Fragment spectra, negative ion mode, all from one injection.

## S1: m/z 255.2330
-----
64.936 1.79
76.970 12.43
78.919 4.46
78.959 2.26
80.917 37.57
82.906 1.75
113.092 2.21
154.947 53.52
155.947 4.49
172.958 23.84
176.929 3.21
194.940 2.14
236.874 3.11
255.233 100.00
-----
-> The ion is C16H31O2-. Some main peaks are unassigned, so the spectrum may be mixed. The spectrum may be mixed. RT 618 s. CE 77.

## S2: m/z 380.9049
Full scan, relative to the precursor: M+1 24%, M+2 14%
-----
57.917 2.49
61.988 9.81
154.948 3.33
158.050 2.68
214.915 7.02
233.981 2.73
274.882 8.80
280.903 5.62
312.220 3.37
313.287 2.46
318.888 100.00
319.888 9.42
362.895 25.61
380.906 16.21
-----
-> Likely inorganic or metal-containing ion. (p = 0.80). RT 615 s. CE 77.

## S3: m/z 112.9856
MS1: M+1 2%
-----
40.019 2.37
68.996 100.00 CF3- (loss of CO2)
95.952 2.57
112.986 13.99 C2F3O2- (precursor)
-----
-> [M-H]- of C2HF3O2; best candidate, uncertain: Trifluoroacetic acid, O=C(O)C(F)(F)F. Class: Carboxylic acids and derivatives. (p = 0.60). RT 617 s. CE 77.
Chance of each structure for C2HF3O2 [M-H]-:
- Trifluoroacetic acid, O=C(O)C(F)(F)F, p=0.60
- 2,2-difluoro-2-hydroxyacetyl fluoride, O=C(F)C(O)(F)F, p=0.07
- 3,3,4-trifluorodioxetane, FC1OOC1(F)F, p=0.04
- none of these, p=0.29

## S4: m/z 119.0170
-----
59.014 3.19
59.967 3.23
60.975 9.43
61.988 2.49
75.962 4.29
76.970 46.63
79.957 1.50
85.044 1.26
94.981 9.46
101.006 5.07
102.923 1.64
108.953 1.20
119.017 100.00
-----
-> Likely inorganic or metal-containing ion. (p = 0.80) The spectrum may be mixed. RT 618 s. CE 77.

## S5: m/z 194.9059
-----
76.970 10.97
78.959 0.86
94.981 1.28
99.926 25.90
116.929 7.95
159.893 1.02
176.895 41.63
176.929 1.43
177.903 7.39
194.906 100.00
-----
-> Likely inorganic or metal-containing ion. (p = 0.80). RT 621 s. CE 77.

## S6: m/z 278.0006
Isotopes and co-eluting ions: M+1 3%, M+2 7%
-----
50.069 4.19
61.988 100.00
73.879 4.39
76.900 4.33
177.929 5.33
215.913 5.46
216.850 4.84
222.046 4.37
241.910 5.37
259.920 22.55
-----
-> Candidate ion formulas, none certain: C7H9N3O5PS-, score 0.09. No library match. RT 615 s. CE 77.

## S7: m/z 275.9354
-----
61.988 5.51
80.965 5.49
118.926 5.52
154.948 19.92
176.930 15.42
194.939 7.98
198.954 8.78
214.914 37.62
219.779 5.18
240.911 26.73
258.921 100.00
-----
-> Likely inorganic or metal-containing ion. (p = 0.80). RT 617 s. CE 77.

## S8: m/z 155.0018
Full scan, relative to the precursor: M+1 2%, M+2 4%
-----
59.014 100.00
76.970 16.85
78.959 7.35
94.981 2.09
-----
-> Likely inorganic or metal-containing ion. This scan alone may not settle the call. (p = 0.78). RT 619 s. CE 77.

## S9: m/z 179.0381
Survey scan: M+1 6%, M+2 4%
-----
52.058 9.45
59.014 100.00 C2H3O2-
71.014 16.49 C3H3O2-
76.970 21.77 CHO2S-
78.959 11.76
87.009 34.52 C3H3O3- (loss of C3H8OS)
96.969 13.06
161.046 19.18
-----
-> C6H11O4S-; most likely C6H12O4S as [M-H]-. No structure assigned. This scan alone may not settle the call. (p = 0.75). RT 616 s. CE 77.

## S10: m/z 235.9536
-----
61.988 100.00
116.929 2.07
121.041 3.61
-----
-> Candidate ion formulas, none certain: C5H3ClN3O4S-, score 0.20. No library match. RT 617 s. CE 77.

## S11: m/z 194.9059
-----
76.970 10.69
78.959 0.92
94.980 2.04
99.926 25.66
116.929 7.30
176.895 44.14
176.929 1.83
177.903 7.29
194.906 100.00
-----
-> Likely inorganic or metal-containing ion. (p = 0.80). RT 616 s. CE 77.

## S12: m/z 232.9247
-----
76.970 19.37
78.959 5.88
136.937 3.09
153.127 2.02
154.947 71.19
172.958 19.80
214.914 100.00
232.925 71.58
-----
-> Likely inorganic or metal-containing ion. (p = 0.80) The spectrum may be mixed. RT 617 s. CE 77.

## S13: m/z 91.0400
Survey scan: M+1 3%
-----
44.998 34.01 CHO2- (loss of C2H6O)
58.006 20.24
59.014 100.00 C2H3O2- (loss of CH4O)
63.061 8.15
71.014 12.11
72.993 22.07
89.025 30.42
91.040 28.03 C3H7O3- (precursor)
-----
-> [M-H]- of C3H8O3; best candidate, uncertain: Glycerol, OCC(O)CO. (p = 0.67). RT 619 s. CE 77.
Chance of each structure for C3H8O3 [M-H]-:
- Glycerol, OCC(O)CO, p=0.67
- none of these, p=0.33

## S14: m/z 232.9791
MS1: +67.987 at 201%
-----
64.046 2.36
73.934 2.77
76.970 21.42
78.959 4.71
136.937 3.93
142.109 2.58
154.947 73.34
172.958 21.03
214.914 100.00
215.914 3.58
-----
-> Likely inorganic or metal-containing ion. (p = 0.80). RT 619 s. CE 77.

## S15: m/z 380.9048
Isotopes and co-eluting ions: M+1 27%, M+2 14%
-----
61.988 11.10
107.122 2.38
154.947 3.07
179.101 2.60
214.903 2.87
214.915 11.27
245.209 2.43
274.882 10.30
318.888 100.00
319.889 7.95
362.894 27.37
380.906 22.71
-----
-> Likely inorganic or metal-containing ion. (p = 0.80). RT 620 s. CE 77.

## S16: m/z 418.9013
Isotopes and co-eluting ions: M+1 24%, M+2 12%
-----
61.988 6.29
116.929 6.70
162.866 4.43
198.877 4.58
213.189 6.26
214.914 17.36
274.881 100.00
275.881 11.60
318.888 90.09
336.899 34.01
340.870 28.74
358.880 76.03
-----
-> Likely inorganic or metal-containing ion. (p = 0.80). RT 619 s. CE 77.

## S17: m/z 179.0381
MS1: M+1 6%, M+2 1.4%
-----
59.014 100.00 C2H3O2-
73.030 10.85 C3H5O2-
87.009 30.52 C3H3O3- (loss of C3H8OS)
161.046 19.79
-----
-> Ion formula probably C6H11O4S-. (p = 0.52). RT 621 s. CE 77.

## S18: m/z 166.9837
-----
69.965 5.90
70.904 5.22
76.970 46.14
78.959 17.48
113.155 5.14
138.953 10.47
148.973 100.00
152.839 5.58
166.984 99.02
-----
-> Likely inorganic or metal-containing ion. (p = 0.80). RT 617 s. CE 77.

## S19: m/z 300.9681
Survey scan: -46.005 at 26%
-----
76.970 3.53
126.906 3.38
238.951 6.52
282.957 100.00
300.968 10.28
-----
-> Likely inorganic or metal-containing ion. This scan alone may not settle the call. (p = 0.78). RT 618 s. CE 77.

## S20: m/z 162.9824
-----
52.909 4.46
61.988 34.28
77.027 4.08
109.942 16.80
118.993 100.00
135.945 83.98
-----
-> Ion formula probably C3F5O2-. Some main peaks are unassigned, so the spectrum may be mixed. The spectrum may be mixed. RT 619 s. CE 77.

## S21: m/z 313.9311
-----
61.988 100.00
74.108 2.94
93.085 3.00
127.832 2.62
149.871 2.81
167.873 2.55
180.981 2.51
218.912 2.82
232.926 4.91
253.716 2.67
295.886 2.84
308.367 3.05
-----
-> Likely inorganic or metal-containing ion. This scan alone may not settle the call. (p = 0.78). RT 619 s. CE 77.

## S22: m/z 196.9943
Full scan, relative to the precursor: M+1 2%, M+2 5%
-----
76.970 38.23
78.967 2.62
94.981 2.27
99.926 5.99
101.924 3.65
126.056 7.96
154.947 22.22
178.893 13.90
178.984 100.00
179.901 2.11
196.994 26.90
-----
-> Likely inorganic or metal-containing ion. (p = 0.80). RT 618 s. CE 77.

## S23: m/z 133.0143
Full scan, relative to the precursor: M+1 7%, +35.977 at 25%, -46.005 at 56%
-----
44.024 4.40
71.014 62.99 C3H3O2- (loss of CH2O3)
72.993 13.98 C2HO3- (loss of C2H4O2)
115.004 100.00 C4H3O4- (loss of H2O)
115.921 46.48
133.014 57.86 C4H5O5- (precursor)
-----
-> The ion is C4H5O5-. This scan alone may not settle the call. (p = 0.98). RT 617 s. CE 77.

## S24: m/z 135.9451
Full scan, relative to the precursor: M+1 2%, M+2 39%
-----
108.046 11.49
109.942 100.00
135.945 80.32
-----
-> Likely inorganic or metal-containing ion. This scan alone may not settle the call. (p = 0.78). RT 617 s. CE 77.

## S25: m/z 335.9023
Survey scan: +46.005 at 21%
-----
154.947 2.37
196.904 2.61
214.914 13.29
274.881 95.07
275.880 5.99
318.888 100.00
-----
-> Likely inorganic or metal-containing ion. (p = 0.80). RT 616 s. CE 77.

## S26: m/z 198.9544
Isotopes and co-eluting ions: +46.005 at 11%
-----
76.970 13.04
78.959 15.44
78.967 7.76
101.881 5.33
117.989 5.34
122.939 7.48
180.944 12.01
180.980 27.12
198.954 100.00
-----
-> Likely inorganic or metal-containing ion. (p = 0.80). RT 616 s. CE 77.

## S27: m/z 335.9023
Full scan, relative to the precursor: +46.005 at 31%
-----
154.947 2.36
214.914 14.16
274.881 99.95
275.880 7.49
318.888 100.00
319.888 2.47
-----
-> Likely inorganic or metal-containing ion. (p = 0.80). RT 620 s. CE 77.

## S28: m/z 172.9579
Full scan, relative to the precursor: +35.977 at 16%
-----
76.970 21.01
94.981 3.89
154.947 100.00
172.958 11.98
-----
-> Likely inorganic or metal-containing ion. (p = 0.80). RT 618 s. CE 77.

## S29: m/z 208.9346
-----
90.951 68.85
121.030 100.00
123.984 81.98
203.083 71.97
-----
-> Likely inorganic or metal-containing ion. This scan alone may not settle the call. (p = 0.78). RT 619 s. CE 77.

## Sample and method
Source: Mus musculus
MS platform: Thermo orbitrap exploris 240
Study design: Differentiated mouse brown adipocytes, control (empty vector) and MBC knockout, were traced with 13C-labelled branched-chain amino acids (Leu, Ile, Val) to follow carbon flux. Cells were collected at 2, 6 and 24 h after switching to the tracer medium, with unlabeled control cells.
Time: 6 h
Material: differentiated brown adipocytes
Genotype: control (empty vector)
Treatment: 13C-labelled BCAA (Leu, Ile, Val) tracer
Run details: chromatography: HILIC; ACQUITY UPLC BEH Amide (100 × 2.1mm, 1.7um)
Dataset: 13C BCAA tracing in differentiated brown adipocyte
